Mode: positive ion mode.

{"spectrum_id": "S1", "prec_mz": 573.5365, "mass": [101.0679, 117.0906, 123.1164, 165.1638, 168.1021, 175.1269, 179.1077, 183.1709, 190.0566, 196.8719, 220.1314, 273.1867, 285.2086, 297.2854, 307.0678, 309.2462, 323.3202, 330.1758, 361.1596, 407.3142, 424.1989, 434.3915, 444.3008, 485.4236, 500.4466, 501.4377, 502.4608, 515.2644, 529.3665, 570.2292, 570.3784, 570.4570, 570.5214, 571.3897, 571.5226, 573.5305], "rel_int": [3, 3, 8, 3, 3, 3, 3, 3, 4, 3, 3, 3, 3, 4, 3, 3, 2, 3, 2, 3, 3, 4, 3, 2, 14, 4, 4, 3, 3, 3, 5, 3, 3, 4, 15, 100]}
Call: Small ions: 165.1638 C12H21+, 123.1164 C9H15+. Candidate ion formulas, none certain: C37H69N2O2+, score 0.40. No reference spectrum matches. Elutes at 8.2 min.

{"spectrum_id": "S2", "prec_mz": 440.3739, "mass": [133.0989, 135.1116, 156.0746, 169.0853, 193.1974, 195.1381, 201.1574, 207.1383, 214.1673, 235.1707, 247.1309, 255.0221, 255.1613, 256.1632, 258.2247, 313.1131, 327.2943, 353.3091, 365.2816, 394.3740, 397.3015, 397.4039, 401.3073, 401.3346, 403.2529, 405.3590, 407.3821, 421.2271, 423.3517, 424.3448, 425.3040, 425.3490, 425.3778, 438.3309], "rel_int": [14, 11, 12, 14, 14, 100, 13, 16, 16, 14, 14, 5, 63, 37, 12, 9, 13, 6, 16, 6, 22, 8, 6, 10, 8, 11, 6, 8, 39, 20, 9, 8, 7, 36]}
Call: Ion formula C26H50NO4+; adduct and structure open. This scan alone may not settle the call. Elutes at 8.4 min.

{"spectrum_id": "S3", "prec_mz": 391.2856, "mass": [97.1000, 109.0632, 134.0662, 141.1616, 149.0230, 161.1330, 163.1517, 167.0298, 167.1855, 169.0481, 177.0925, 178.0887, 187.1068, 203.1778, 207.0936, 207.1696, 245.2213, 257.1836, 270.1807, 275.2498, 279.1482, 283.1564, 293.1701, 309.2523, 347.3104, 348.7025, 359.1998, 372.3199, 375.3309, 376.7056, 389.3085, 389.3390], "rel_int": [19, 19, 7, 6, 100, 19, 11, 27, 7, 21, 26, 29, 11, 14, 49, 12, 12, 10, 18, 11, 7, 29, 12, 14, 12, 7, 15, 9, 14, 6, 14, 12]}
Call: Ion formula C24H39O4+; adduct and structure open. Elutes at 8.3 min.

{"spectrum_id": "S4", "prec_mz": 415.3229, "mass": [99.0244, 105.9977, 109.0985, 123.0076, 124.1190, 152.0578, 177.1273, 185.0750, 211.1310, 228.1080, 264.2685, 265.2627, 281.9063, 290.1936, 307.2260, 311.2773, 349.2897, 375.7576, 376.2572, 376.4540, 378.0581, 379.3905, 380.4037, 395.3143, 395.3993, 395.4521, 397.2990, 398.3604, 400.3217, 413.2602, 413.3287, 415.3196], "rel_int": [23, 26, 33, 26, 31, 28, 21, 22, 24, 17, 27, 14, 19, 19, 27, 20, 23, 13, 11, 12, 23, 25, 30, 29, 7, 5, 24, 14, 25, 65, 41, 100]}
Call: Best ion formula, uncertain: C27H43O3+. This scan alone may not settle the call. Much of the strong signal is not assigned to this ion. Elutes at 8.1 min.

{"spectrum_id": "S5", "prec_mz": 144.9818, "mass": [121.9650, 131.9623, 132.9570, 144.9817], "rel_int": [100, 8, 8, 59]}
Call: Best ion formula, uncertain: C2H7ClO3P+. Much of the strong signal is not assigned to this ion. Elutes at 8.4 min.

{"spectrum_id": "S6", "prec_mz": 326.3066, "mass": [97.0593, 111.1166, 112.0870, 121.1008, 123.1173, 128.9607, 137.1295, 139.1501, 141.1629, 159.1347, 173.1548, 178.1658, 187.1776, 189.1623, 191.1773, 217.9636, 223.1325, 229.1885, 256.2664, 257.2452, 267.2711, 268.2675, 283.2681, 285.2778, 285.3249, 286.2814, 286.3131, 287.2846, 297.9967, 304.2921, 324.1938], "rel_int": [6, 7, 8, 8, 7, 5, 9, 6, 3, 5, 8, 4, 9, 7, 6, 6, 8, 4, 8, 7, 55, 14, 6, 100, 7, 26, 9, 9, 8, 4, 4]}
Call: Best ion formula, uncertain: C20H40NO2+. Elutes at 8.1 min.
Peak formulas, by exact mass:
285.2778 C18H37O2+ loss of C2H3N
123.1173 C9H15+
121.1008 C9H13+
111.1166 C8H15+

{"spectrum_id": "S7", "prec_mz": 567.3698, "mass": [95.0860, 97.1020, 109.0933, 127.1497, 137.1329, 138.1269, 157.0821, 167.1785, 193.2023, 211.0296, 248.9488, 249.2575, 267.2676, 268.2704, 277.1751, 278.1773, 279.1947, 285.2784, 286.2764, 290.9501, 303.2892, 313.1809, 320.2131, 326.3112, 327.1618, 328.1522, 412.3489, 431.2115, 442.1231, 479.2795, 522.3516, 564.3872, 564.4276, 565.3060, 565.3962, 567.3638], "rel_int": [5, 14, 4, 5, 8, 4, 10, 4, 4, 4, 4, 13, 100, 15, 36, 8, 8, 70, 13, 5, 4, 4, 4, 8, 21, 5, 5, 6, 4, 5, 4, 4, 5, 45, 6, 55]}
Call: Small ions: 137.1329 C10H17+, 97.1020 C7H13+. No formula scored well. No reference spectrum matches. Elutes at 8.1 min.

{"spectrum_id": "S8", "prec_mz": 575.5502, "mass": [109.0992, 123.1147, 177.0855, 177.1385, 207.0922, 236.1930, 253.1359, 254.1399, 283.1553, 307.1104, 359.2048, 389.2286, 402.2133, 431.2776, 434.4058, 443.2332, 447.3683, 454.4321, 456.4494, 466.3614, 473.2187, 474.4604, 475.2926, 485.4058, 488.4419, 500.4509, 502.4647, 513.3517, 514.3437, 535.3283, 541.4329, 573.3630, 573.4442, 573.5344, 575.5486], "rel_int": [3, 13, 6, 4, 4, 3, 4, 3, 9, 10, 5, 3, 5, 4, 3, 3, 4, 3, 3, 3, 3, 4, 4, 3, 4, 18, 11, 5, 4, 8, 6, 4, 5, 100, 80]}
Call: Candidate ion formulas, none certain: C37H71N2O2+, score 0.17. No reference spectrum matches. Elutes at 8.5 min.

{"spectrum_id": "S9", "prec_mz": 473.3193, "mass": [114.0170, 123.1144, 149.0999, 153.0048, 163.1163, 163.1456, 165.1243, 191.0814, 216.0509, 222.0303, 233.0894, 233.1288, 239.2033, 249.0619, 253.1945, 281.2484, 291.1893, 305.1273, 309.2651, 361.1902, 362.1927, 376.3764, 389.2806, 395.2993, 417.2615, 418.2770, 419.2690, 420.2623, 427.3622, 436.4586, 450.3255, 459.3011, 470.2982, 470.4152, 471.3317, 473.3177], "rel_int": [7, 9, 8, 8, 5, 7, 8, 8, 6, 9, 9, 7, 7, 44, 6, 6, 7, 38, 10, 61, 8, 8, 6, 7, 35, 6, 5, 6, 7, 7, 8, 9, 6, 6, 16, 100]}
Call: Ion formula C29H46O3P+; adduct and structure open. This scan alone may not settle the call. Elutes at 8.3 min.

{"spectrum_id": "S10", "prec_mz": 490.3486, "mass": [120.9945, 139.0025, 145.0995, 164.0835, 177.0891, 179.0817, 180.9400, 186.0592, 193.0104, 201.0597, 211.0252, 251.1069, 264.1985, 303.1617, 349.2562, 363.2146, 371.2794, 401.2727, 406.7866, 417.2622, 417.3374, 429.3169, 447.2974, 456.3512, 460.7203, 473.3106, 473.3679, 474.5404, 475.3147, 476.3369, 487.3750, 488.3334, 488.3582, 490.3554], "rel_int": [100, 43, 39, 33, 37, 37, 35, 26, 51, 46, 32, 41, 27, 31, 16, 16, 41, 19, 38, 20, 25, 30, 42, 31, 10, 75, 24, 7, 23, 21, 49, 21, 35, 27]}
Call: Best ion formula, uncertain: C29H49NO3P+. This scan alone may not settle the call. Much of the strong signal is not assigned to this ion. Elutes at 8.3 min.

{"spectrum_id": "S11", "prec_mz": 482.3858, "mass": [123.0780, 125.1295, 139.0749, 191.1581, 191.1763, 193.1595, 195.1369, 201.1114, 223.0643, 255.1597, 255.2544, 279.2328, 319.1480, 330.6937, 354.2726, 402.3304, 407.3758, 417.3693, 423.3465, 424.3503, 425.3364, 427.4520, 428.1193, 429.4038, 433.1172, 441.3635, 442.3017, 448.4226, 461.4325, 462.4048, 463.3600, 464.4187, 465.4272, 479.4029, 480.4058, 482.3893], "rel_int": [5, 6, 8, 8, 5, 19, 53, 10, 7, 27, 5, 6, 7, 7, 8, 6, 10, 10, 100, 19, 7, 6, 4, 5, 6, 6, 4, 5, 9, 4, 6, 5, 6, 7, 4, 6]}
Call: Best ion formula, uncertain: C28H52NO5+. This scan alone may not settle the call. Elutes at 8.4 min.
Peak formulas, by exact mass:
482.3893 precursor
423.3465 C26H47O4+ loss of C2H5NO
279.2328 C18H31O2+
255.1597 C14H23O4+
201.1114 C10H17O4+
195.1369 C12H19O2+
193.1595 C13H21O+
139.0749 C8H11O2+

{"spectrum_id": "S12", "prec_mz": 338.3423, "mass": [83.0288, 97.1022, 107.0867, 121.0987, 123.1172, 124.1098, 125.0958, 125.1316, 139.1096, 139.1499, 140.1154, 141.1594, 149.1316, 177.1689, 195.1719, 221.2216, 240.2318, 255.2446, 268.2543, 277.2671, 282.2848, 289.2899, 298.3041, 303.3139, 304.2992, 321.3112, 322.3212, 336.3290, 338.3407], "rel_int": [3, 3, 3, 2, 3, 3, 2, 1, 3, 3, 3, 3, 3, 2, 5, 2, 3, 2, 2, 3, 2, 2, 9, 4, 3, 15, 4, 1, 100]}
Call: Best ion formula, uncertain: C22H44NO+. Elutes at 8.2 min.

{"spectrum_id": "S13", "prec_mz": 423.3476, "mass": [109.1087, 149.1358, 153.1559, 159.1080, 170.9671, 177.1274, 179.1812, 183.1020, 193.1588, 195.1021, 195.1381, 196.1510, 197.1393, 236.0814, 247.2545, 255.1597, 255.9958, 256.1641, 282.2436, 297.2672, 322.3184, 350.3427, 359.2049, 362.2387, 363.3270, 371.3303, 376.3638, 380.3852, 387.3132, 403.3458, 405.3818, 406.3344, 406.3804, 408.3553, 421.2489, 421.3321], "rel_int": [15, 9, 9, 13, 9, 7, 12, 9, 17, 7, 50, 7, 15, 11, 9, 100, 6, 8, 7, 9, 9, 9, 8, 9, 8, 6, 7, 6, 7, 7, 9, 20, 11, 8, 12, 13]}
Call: Best ion formula, uncertain: C26H47O4+. This scan alone may not settle the call. Elutes at 8.4 min.
Peak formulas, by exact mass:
363.3270 C24H43O2+ loss of C2H4O2
255.1597 C14H23O4+ loss of C12H24
195.1381 C12H19O2+
195.1021 C11H15O3+
193.1588 C13H21O+
183.1020 C10H15O3+
177.1274 C12H17O+

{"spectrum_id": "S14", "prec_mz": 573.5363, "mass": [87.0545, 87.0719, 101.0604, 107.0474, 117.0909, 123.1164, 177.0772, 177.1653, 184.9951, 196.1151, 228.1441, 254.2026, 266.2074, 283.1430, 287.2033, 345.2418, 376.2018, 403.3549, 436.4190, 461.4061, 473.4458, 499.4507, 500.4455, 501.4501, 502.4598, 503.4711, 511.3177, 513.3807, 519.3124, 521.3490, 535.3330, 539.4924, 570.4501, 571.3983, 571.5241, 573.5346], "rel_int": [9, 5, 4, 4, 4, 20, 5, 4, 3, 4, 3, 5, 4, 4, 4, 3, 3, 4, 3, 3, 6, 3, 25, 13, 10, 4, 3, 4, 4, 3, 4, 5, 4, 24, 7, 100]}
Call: Small ions: 123.1164 C9H15+, 101.0604 C5H9O2+, 87.0545 C3H7N2O+. No formula scored well. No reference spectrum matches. Elutes at 8.4 min.

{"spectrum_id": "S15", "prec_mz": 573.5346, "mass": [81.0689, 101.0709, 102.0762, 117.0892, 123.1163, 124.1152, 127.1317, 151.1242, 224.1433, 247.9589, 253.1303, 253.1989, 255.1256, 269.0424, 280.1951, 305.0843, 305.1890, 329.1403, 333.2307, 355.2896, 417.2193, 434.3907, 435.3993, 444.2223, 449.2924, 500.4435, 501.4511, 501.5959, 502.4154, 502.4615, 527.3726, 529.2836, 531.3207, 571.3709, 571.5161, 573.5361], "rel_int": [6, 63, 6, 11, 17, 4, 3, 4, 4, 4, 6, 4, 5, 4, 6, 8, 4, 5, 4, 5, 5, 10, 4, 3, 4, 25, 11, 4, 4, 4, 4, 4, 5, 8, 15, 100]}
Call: Small ions: 123.1163 C9H15+, 101.0709 C4H9N2O+. Candidate ion formulas, none certain: C37H69N2O2+, score 0.27. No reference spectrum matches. Elutes at 8.2 min.

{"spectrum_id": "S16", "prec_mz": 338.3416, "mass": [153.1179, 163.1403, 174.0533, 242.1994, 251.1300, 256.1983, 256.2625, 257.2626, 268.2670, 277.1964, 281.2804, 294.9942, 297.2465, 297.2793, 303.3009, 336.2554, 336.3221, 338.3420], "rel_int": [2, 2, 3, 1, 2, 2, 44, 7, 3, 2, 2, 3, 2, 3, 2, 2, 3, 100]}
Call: C22H44NO+; most likely C22H43NO as [M+H]+. No structure assigned. This scan alone may not settle the call. Elutes at 8.2 min.
Peak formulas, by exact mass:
338.3420 precursor
256.2625 C16H34NO+ loss of C6H10

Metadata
Source: Homo sapiens
Acquired on: maXis
Study design: Saliva from children with severe dental caries and caries-free children was profiled by untargeted LC-MS/MS to check whether small-molecule profiles differ with oral health status. The results were compared with biosynthetic gene clusters predicted from oral metagenomes.
Preparation in this study: Saliva extracted with methanol-water (4:1); reverse-phase C18 LC-MS/MS, positive electrospray ionisation, maXis QTOF; features processed with MZmine2 and GNPS.
Clinical group: healthy, caries free
Method: C18 reverse phase, ESI positive, maXis
Dentition stage: Mixed
Extract: methanol-water (4:1)
Material: saliva
Project: Children Saliva
Repository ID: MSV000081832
